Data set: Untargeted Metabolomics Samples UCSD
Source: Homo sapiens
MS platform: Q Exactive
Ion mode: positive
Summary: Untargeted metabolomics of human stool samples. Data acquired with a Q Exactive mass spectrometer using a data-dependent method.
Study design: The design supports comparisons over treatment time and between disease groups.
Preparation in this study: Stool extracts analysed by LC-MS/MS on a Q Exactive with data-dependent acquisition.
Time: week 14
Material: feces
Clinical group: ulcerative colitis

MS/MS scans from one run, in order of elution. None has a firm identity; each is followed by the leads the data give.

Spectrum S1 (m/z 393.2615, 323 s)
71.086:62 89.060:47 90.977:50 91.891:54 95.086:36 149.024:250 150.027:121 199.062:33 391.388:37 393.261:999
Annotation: Small ions: 95.086 C7H11+, 89.060 C4H9O2+, 71.086 C5H11+.

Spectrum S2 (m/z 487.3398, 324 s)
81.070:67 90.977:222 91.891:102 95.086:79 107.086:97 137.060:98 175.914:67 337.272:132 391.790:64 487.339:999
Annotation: Tentative composition C28H48NaO5+. This ion alone may not settle the call.

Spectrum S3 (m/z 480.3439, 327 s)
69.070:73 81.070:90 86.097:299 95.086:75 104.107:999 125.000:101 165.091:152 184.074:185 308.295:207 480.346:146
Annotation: Likely the lipid LPC O-16:1 (C24H50NO6P, [M+H]+).
Assigned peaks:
  480.346 C24H51NO6P+ precursor
  308.295 C20H38NO+
  184.074 C5H15NO4P+
  165.091 C10H13O2+
  125.000 C2H6O4P+
  104.107 C5H14NO+
  95.086 C7H11+
  86.097 C5H12N+
  81.070 C6H9+
  69.070 C5H9+

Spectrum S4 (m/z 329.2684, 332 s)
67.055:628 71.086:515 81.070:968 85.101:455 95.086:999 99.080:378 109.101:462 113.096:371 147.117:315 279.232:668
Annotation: A weak lead: FA 18:1;O2 methyl ester, C19H36O4, [M+H]+.
Assigned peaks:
  279.232 C18H31O2+
  147.117 C11H15+
  113.096 C7H13O+
  109.101 C8H13+
  99.080 C6H11O+
  95.086 C7H11+
  85.101 C6H13+
  81.070 C6H9+
  71.086 C5H11+
  67.055 C5H7+

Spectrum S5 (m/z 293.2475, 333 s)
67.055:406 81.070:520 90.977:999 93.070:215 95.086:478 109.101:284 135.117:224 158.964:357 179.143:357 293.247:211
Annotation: The ion is C19H33O2+.
Assigned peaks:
  293.247 C19H33O2+ precursor
  179.143 C12H19O+
  135.117 C10H15+
  109.101 C8H13+
  95.086 C7H11+
  93.070 C7H9+
  81.070 C6H9+
  67.055 C5H7+

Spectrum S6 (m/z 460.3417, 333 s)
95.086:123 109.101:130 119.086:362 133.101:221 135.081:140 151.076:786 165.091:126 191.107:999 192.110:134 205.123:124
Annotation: [M+NH4]+ of C28H42O4; a weak lead is COc1cc(C)c2c(c1)CCC(C)(CCC=C(C)CCC=C(C)CCCC(C)C(=O)O)O2 or something close to it. Likely class: Prenol lipids.
Assigned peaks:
  205.123 C13H17O2+
  191.107 C12H15O2+
  165.091 C10H13O2+
  151.076 C9H11O2+
  135.081 C9H11O+
  133.101 C10H13+
  119.086 C9H11+
  109.101 C8H13+
  95.086 C7H11+

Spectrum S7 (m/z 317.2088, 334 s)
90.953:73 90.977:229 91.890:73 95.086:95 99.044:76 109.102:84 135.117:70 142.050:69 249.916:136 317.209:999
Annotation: The ion is C18H30NaO3+. This ion alone may not settle the call.

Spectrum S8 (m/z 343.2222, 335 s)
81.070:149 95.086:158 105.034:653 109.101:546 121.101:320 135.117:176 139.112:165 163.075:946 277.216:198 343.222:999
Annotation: Formula candidates: C17H31N2O5+, score 0.22. Small ions: 139.112 C9H15O+, 135.117 C10H15+, 121.101 C9H13+, 109.101 C8H13+, 95.086 C7H11+, 81.070 C6H9+.
